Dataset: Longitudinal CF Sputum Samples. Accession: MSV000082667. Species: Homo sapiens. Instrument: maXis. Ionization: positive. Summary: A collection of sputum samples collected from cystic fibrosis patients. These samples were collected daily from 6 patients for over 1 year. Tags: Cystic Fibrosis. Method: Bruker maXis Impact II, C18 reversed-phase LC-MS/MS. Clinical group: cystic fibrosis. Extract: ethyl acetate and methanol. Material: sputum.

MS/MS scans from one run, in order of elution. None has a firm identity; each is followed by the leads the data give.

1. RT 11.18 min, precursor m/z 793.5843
[146.9823,12]|[184.0727,100]|[185.0760,12]|[587.5319,3]|[589.5549,5]|[605.5518,3]|[609.5301,4]|[733.5076,10]
[734.5220,6]|[735.5267,9] <C43H76O7P+ loss of C2H6N2>|[736.5297,6]|[789.6148,3]|[791.5714,4]|[793.5901,8] <C45H82N2O7P+ precursor>
Annotation: Ion formula probably C45H82N2O7P+. Another ion of the same compound would help confirm this.

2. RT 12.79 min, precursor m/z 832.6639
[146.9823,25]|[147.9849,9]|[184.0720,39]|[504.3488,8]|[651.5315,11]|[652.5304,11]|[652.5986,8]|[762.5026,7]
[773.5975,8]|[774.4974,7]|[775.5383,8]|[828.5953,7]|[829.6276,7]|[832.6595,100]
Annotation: Losses from the precursor: C6H12O6 to 652.5986.

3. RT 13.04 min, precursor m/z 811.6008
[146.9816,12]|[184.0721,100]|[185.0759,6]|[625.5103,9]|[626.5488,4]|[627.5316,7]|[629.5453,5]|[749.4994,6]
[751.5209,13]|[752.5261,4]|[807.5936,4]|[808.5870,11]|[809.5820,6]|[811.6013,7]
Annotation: Likely the lipid PC 38:4 (C46H84NO8P, [M+H]+). The selected precursor is its M+1 isotope peak.

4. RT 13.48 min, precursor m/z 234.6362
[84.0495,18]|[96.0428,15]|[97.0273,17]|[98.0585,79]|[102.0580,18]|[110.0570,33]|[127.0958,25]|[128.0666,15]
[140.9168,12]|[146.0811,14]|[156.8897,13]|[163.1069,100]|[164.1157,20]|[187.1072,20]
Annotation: No annotation.
